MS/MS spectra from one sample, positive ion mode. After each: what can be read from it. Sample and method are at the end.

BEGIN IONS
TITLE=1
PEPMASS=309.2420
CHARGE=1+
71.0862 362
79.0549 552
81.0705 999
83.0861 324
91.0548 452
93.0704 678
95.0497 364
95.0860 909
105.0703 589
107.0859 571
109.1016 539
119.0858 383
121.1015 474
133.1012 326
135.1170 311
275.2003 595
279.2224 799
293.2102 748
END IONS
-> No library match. No confident formula. Small ions: 135.1170 C10H15+, 133.1012 C10H13+, 121.1015 C9H13+, 119.0858 C9H11+, 109.1016 C8H13+, 107.0859 C8H11+, 105.0703 C8H9+, 95.0860 C7H11+, 95.0497 C6H7O+, 93.0704 C7H9+, 91.0548 C7H7+, 83.0861 C6H11+, 81.0705 C6H9+, 79.0549 C6H7+. Commonly read as 91.0548 (benzyl or tropylium), though other structures fit. Elutes at 10.7 min.

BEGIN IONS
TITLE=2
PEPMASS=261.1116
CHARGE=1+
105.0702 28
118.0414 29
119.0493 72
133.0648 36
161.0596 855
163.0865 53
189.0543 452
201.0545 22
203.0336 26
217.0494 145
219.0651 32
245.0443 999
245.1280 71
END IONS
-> Likely calcium adduct ion: CaC9H21N2O4+. Elutes at 10.7 min.

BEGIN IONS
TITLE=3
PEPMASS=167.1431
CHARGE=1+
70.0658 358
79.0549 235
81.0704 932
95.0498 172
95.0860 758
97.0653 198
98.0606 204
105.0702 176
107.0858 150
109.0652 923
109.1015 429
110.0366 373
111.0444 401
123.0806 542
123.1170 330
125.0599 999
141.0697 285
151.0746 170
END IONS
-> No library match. No confident formula. Small ions: 123.1170 C9H15+, 123.0806 C8H11O+, 109.1015 C8H13+, 109.0652 C7H9O+, 107.0858 C8H11+, 97.0653 C6H9O+, 95.0860 C7H11+, 95.0498 C6H7O+, 81.0704 C6H9+. Elutes at 10.7 min.

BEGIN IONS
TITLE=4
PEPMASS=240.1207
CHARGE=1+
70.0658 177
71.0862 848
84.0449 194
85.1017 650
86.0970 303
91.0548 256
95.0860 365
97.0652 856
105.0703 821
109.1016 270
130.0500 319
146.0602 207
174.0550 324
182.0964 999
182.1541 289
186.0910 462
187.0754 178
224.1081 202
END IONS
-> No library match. No confident formula. Small ions: 130.0500 C5H8NO3+, 109.1016 C8H13+, 97.0652 C6H9O+, 95.0860 C7H11+, 86.0970 C5H12N+, 85.1017 C6H13+, 84.0449 C4H6NO+. Commonly read as 86.0970 (leucine or isoleucine immonium), 84.0449 (glutamate or glutamine fragment), though other structures fit. Elutes at 10.8 min.

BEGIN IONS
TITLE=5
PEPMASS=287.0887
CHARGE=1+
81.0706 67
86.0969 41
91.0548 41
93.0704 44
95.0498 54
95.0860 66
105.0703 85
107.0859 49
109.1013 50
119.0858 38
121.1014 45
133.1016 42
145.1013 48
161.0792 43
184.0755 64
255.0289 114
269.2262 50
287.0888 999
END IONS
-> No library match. No confident formula. Small ions: 145.1013 C11H13+, 133.1016 C10H13+, 121.1014 C9H13+, 119.0858 C9H11+, 109.1013 C8H13+, 107.0859 C8H11+, 105.0703 C8H9+, 95.0860 C7H11+, 95.0498 C6H7O+, 93.0704 C7H9+, 91.0548 C7H7+, 86.0969 C5H12N+. Commonly read as 91.0548 (benzyl or tropylium), though other structures fit. Elutes at 10.8 min.

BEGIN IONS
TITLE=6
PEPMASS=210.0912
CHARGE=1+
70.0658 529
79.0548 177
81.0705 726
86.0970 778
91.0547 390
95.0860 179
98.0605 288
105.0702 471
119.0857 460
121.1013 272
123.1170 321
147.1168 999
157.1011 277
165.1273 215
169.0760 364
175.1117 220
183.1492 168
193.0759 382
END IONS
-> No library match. No confident formula. Small ions: 147.1168 C11H15+, 105.0702 C8H9+, 95.0860 C7H11+, 91.0547 C7H7+, 86.0970 C5H12N+, 81.0705 C6H9+, 79.0548 C6H7+. Commonly read as 91.0547 (benzyl or tropylium), 86.0970 (leucine or isoleucine immonium), though other structures fit. Elutes at 10.8 min.

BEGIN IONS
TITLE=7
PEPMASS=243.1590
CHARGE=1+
81.0705 228 C6H9+
91.0547 151 C7H7+
93.0704 53 C7H9+
95.0861 55 C7H11+
97.0652 77 C6H9O+
105.0703 181 C8H9+
107.0858 70 C8H11+
119.0858 177 C9H11+
121.1014 107 C9H13+
123.1171 149 C9H15+
133.1013 80 C10H13+
147.1168 733 C11H15+ loss of C2H8O4
157.1012 158 C12H13+ loss of CH10O4
165.1274 307 C11H17O+ loss of C2H6O3
175.1118 193 C12H15O+ loss of CH8O3
193.1223 107 C12H17O2+ loss of CH6O2
225.1388 198
229.1435 999 C12H21O4+ loss of CH2
END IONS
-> Tentatively the lipid FA 12:2;O2 methyl ester (C13H22O4, [M+H]+). Elutes at 10.8 min.

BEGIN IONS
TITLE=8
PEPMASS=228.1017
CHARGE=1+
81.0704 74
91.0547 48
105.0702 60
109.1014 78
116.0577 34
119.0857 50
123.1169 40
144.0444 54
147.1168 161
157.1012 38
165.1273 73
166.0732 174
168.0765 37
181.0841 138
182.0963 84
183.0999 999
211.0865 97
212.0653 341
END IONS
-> Best ion formula, uncertain: C14H14NO2+. The call may need more than this one scan. Some main peaks are unassigned, so the spectrum may be mixed. Elutes at 10.8 min.

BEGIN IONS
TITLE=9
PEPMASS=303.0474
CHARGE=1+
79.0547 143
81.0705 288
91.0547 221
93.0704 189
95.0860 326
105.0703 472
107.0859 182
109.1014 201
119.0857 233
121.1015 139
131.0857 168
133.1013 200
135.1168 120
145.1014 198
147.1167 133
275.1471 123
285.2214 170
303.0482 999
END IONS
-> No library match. Candidate ion formulas, none certain: C10H16KO8+ (score 0.16, explains 70%). Small ions: 119.0857 C9H11+, 105.0703 C8H9+, 95.0860 C7H11+, 93.0704 C7H9+, 91.0547 C7H7+, 81.0705 C6H9+, 79.0547 C6H7+. Commonly read as 91.0547 (benzyl or tropylium), though other structures fit. Elutes at 10.8 min.

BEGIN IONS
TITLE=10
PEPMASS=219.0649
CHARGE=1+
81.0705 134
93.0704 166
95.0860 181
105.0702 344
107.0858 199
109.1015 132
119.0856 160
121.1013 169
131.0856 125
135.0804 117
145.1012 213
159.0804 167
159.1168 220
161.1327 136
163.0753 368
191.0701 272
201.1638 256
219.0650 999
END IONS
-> Composition C12H11O4+; not identified further. Elutes at 10.9 min.

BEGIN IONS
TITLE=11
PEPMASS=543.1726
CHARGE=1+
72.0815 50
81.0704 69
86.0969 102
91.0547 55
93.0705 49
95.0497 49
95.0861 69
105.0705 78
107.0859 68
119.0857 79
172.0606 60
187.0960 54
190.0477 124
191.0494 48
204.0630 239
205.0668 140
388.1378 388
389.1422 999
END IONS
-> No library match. Candidate ion formulas, none certain: C26H31N4O5S2+ (score 0.11, explains 90%). Small ions: 172.0606 C7H10NO4+, 119.0857 C9H11+, 107.0859 C8H11+, 105.0705 C8H9+, 95.0861 C7H11+, 91.0547 C7H7+, 86.0969 C5H12N+, 81.0704 C6H9+. Elutes at 10.9 min.

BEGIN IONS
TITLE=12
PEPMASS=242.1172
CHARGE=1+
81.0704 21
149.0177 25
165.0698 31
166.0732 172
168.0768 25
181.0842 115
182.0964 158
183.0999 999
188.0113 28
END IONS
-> Composition C15H16NO2+; not identified further. This scan alone may not settle the call. Some main peaks are unassigned, so the spectrum may be mixed. Elutes at 10.9 min.

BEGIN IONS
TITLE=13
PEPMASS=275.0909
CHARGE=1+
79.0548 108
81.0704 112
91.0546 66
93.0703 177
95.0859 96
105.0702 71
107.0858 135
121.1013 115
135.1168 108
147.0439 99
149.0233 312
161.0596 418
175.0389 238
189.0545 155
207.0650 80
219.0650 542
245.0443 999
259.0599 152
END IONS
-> Likely calcium adduct ion: CaC9H19N2O5+. Elutes at 10.9 min.

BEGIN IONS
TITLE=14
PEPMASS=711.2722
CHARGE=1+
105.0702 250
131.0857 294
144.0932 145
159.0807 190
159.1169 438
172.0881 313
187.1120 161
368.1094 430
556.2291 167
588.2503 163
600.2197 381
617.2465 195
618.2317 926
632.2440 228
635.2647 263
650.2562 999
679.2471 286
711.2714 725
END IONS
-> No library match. Candidate ion formulas, none certain: C31H43N4O15+ (score 0.09, explains 100%). Precursor loses CH4O to 679.2471. Small ions: 159.1169 C12H15+, 131.0857 C10H11+, 105.0702 C8H9+. Elutes at 11.0 min.

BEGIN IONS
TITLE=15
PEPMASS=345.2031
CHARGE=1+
79.0548 372 C6H7+
81.0705 601 C6H9+
85.0653 913 C5H9O+
91.0546 335 C7H7+
93.0704 726 C7H9+
95.0859 605 C7H11+
105.0703 594 C8H9+
107.0860 999 C8H11+
109.1014 404 C8H13+
119.0856 371 C9H11+
121.1014 528 C9H13+
133.1013 360 C10H13+
135.1168 623 C10H15+
165.1275 396 C11H17O+
167.1429 659 C11H19O+
245.1904 493 C17H25O+
263.2004 688 C17H27O2+ loss of C2H3NaO2
329.2475 836
END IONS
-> Best ion formula, uncertain: C19H30NaO4+. The call may need more than this one scan. Elutes at 11.0 min.

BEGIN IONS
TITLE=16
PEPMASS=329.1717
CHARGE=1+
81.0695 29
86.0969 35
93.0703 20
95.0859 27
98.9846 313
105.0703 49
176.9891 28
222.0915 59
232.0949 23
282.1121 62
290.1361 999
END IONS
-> Composition C18H26NaO4+; not identified further. This ion alone may not settle the call. Some main peaks are unassigned, so the spectrum may be mixed. Elutes at 11.0 min.

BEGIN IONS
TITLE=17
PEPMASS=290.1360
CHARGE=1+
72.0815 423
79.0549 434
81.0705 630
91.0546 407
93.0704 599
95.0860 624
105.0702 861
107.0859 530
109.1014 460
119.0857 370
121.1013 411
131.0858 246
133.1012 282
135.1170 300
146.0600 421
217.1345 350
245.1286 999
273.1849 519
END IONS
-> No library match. No confident formula. Small ions: 135.1170 C10H15+, 133.1012 C10H13+, 131.0858 C10H11+, 121.1013 C9H13+, 119.0857 C9H11+, 109.1014 C8H13+, 107.0859 C8H11+, 105.0702 C8H9+, 95.0860 C7H11+, 93.0704 C7H9+, 91.0546 C7H7+, 81.0705 C6H9+, 79.0549 C6H7+. Commonly read as 91.0546 (benzyl or tropylium), though other structures fit. Elutes at 11.0 min.

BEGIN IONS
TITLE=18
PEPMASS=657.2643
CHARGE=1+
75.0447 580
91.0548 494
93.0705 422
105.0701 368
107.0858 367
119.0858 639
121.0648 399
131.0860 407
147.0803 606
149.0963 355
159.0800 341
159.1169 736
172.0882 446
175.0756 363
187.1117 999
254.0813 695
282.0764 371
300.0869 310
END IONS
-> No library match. Candidate ion formulas, none certain: C33H41N2O12+ (score 0.11, explains 96%). Small ions: 159.1169 C12H15+, 149.0963 C10H13O+, 147.0803 C10H11O+, 131.0860 C10H11+, 121.0648 C8H9O+, 119.0858 C9H11+, 107.0858 C8H11+, 105.0701 C8H9+, 93.0705 C7H9+, 91.0548 C7H7+, 75.0447 C3H7O2+. Commonly read as 91.0548 (benzyl or tropylium), though other structures fit. Elutes at 11.0 min.

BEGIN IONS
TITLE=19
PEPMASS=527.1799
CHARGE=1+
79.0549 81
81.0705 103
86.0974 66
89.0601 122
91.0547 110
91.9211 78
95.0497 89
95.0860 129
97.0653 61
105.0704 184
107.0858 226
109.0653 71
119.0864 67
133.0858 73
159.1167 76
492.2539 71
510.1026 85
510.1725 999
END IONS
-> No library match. No confident formula. Small ions: 159.1167 C12H15+, 133.0858 C6H13O3+, 109.0653 C7H9O+, 107.0858 C8H11+, 105.0704 C8H9+, 97.0653 C6H9O+, 95.0860 C7H11+, 95.0497 C6H7O+, 91.0547 C7H7+, 89.0601 C4H9O2+. Elutes at 11.0 min.

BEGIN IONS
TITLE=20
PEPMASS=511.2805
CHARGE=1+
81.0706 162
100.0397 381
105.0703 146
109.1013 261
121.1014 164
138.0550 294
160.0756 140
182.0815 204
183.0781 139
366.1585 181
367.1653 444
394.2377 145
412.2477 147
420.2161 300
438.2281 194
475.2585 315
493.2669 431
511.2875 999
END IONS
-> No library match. No confident formula. Small ions: 160.0756 C10H10NO+, 138.0550 C7H8NO2+, 121.1014 C9H13+, 109.1013 C8H13+, 105.0703 C8H9+, 100.0397 C4H6NO2+. Elutes at 11.1 min.

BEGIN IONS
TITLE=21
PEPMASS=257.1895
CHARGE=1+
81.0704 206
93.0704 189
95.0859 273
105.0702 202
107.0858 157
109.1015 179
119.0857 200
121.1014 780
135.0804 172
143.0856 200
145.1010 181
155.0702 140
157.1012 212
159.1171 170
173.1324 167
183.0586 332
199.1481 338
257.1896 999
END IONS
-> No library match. No confident formula. Small ions: 173.1324 C13H17+, 159.1171 C12H15+, 157.1012 C12H13+, 145.1010 C11H13+, 143.0856 C11H11+, 135.0804 C9H11O+, 121.1014 C9H13+, 119.0857 C9H11+, 109.1015 C8H13+, 107.0858 C8H11+, 105.0702 C8H9+, 95.0859 C7H11+, 93.0704 C7H9+, 81.0704 C6H9+. Elutes at 11.2 min.

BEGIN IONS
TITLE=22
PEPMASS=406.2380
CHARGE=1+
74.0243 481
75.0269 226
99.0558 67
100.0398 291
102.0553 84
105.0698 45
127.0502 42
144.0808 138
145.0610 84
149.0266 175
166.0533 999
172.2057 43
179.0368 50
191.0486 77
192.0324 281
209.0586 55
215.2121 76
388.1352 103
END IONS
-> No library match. No confident formula. Small ions: 145.0610 C5H9N2O3+, 144.0808 C10H10N+, 102.0553 C4H8NO2+, 100.0398 C4H6NO2+, 99.0558 C4H7N2O+. Elutes at 11.2 min.

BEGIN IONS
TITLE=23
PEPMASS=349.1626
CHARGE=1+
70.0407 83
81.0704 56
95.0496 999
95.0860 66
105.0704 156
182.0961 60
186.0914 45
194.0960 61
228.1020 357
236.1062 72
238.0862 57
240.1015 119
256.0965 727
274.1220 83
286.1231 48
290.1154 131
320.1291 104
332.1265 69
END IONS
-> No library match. No confident formula. Small ions: 105.0704 C8H9+, 95.0860 C7H11+, 95.0496 C6H7O+, 81.0704 C6H9+. Elutes at 11.2 min.

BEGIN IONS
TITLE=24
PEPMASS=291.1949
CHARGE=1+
81.0704 382 C6H9+
83.0861 307 C6H11+
93.0703 160 C7H9+
95.0860 497 C7H11+
97.0652 86 C6H9O+
97.1016 178 C7H13+
107.0859 201 C8H11+
109.1015 391 C8H13+
111.1171 91 C8H15+
121.1014 128 C9H13+
123.1169 221 C9H15+
135.1168 130 C10H15+
137.1324 85 C10H17+
149.1324 127 C11H17+
163.1481 85 C12H19+
233.0807 999
275.0912 82
275.2731 102
END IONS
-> Composition C18H27O3+; not identified further. This scan alone may not settle the call. Elutes at 11.2 min.

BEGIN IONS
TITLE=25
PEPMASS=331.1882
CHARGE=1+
79.0548 485 C6H7+
81.0704 659 C6H9+
91.0546 434 C7H7+
93.0703 411 C7H9+
95.0859 462 C7H11+
105.0702 999 C8H9+
107.0860 344 C8H11+
109.0650 385 C7H9O+
115.0756 868 C6H11O2+
121.1013 362 C9H13+
131.0855 351 C10H11+
151.1116 320 C10H15O+
183.1746 336 C12H23O+
219.0650 341
261.0751 385
297.1845 431
301.1419 386 C16H22NaO4+ loss of C2H6
315.1953 779
END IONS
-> Best ion formula, uncertain: C18H28NaO4+. Elutes at 11.3 min.

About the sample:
Acquired on: Q Exactive
Medium: modified YMS agar
Extract: ethyl acetate
Run type: medium control
Data set: Streptomyces scabiei 87.22 MYMm/YMSm/OBA positive and negative ionization mode
